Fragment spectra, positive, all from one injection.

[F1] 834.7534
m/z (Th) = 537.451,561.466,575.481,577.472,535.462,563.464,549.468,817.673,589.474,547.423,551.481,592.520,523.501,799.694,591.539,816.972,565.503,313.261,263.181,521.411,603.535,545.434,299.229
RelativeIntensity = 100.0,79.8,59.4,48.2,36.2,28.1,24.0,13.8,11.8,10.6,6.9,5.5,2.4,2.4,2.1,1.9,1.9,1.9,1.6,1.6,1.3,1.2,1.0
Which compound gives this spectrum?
The ion is C52H100NO6+. A better scan would help confirm this. Observed at 27.5 min.

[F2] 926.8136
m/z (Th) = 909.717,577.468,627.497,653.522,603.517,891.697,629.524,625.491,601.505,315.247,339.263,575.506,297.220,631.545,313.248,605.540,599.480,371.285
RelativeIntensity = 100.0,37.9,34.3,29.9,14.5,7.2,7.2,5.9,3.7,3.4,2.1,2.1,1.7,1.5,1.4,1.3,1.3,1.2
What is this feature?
The ion is C59H108NO6+. A better scan would help confirm this. Much of the strong signal is not assigned to this ion. Observed at 27.8 min.

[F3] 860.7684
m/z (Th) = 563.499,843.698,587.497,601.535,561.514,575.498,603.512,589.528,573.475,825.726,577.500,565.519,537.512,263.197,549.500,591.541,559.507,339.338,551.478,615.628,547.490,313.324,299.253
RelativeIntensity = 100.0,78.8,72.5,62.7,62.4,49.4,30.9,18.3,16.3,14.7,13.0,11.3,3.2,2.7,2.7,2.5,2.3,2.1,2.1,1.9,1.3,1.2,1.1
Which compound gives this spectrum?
The ion is C54H102NO6+. Observed at 27.5 min.

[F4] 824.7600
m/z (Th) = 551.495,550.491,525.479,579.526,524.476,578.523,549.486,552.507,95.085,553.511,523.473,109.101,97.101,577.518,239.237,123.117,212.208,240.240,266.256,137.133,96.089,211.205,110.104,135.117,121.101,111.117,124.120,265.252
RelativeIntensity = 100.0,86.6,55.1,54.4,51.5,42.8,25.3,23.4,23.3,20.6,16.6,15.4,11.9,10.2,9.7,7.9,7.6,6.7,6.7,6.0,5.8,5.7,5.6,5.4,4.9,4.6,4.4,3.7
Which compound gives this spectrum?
Best ion formula, uncertain: C51H100NO6+. The selected precursor is its M+2 isotope peak. Observed at 27.6 min.

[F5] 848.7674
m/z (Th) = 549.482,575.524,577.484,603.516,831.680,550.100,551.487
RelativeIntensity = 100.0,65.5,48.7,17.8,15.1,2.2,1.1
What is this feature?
Best ion formula, uncertain: C53H102NO6+. Observed at 27.6 min.

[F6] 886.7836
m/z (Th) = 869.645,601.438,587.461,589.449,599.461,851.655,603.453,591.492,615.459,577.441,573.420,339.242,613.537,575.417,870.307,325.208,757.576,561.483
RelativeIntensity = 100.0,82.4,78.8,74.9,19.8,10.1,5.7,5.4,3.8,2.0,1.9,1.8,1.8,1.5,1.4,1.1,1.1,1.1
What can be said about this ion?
Best ion formula, uncertain: C56H104NO6+. Much of the strong signal is not assigned to this ion. Observed at 27.4 min.

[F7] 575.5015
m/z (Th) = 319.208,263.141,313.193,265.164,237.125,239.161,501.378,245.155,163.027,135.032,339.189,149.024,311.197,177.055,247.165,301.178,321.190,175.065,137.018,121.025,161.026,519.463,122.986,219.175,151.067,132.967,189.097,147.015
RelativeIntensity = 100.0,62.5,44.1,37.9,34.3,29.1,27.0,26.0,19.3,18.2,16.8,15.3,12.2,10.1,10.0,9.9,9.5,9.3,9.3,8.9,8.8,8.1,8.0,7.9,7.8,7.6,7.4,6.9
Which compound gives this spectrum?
The ion is C37H67O4+. A better scan would help confirm this. Much of the strong signal is not assigned to this ion. Observed at 27.6 min.

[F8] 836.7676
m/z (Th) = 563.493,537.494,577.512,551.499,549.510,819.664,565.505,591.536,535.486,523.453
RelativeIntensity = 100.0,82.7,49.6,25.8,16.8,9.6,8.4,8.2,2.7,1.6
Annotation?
The ion is C52H102NO6+. A better scan would help confirm this. Observed at 27.8 min.

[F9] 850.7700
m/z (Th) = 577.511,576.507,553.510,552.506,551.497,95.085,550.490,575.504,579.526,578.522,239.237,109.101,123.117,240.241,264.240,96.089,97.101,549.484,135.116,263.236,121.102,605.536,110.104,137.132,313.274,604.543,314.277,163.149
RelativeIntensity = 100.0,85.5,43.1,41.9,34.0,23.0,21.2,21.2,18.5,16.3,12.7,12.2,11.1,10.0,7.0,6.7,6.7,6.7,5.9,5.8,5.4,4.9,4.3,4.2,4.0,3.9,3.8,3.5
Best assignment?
Small ions: 135.116 C10H15+, 123.117 C9H15+, 109.101 C8H13+, 97.101 C7H13+, 95.085 C7H11+. Observed at 27.7 min.

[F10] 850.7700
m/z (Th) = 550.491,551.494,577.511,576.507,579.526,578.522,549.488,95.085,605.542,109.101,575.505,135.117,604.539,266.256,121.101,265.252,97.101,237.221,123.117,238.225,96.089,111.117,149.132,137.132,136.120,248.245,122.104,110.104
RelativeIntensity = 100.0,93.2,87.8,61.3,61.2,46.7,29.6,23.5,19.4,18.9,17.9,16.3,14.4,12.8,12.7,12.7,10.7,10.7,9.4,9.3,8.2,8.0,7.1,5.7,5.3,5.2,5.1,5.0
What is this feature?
Small ions: 135.117 C10H15+, 121.101 C9H13+, 109.101 C8H13+, 97.101 C7H13+, 95.085 C7H11+. Observed at 27.6 min.

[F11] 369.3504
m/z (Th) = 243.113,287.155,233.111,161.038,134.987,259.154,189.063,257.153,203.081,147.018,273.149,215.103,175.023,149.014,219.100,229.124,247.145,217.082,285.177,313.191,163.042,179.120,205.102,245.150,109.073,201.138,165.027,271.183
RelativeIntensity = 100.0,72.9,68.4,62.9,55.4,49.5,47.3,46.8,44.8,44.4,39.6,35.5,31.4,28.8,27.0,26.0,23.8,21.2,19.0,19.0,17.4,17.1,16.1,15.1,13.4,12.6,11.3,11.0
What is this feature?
The ion is C27H45+. A better scan would help confirm this. Much of the strong signal is not assigned to this ion. Observed at 27.5 min.

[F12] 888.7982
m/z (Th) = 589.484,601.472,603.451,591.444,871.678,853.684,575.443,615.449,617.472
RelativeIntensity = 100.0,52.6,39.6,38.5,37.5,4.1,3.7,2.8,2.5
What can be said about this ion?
Best ion formula, uncertain: C56H106NO6+. A better scan would help confirm this. Observed at 27.8 min.

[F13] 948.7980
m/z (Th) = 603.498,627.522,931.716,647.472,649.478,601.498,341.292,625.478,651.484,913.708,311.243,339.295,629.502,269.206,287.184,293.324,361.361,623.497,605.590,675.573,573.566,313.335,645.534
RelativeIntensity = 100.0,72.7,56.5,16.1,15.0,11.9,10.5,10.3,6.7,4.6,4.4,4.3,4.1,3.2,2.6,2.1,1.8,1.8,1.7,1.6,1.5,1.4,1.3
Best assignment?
Fragments: 603.498 C38H67O5+, 601.498 C42H65O2+. Best ion formula, uncertain: C61H106NO6+. Observed at 27.4 min.

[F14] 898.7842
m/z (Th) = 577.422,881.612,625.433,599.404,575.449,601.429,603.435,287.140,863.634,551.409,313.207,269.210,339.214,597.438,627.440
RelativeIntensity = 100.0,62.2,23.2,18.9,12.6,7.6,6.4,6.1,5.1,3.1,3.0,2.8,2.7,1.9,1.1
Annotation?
Best ion formula, uncertain: C57H104NO6+. Much of the strong signal is not assigned to this ion. Observed at 27.5 min.

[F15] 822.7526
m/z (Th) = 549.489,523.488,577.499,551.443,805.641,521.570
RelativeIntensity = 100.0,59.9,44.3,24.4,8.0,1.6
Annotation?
C51H100NO6+; most likely C51H96O6 as [M+NH4]+. No structure assigned. Observed at 27.6 min.

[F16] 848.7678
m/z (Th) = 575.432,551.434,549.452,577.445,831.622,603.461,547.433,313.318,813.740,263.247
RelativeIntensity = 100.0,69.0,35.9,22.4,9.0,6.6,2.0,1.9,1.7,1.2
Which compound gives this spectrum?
The ion is C53H102NO6+. A better scan would help confirm this. Much of the strong signal is not assigned to this ion. Observed at 27.7 min.

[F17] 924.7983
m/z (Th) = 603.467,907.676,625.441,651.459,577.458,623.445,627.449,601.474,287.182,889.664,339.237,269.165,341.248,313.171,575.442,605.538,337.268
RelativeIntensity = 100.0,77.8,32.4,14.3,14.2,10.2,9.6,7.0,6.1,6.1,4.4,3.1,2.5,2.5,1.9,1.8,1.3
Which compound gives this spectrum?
The ion is C59H106NO6+. A better scan would help confirm this. Much of the strong signal is not assigned to this ion. Observed at 27.6 min.

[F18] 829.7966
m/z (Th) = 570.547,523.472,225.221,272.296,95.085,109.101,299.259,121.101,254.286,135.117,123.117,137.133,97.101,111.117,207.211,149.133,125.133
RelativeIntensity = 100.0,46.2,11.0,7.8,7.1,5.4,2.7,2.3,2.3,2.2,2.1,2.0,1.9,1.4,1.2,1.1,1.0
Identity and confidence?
Small ions: 109.101 C8H13+, 95.085 C7H11+. Observed at 27.7 min.

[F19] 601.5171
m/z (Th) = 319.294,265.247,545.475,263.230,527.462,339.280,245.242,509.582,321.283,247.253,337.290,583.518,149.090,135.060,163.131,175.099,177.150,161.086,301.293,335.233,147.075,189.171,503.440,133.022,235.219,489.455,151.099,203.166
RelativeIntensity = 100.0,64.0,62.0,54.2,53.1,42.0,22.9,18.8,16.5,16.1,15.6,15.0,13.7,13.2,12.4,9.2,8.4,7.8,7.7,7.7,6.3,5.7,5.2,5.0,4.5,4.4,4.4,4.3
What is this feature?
Best ion formula, uncertain: C39H69O4+. A better scan would help confirm this. Much of the strong signal is not assigned to this ion. Observed at 27.7 min.

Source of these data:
Instrument: LTQ Velos ETD
Study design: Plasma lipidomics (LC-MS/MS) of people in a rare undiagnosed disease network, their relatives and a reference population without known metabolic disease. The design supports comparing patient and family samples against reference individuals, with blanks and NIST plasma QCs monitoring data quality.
Run type: pooled QC
Method: LC-MS/MS lipidomics positive mode
Data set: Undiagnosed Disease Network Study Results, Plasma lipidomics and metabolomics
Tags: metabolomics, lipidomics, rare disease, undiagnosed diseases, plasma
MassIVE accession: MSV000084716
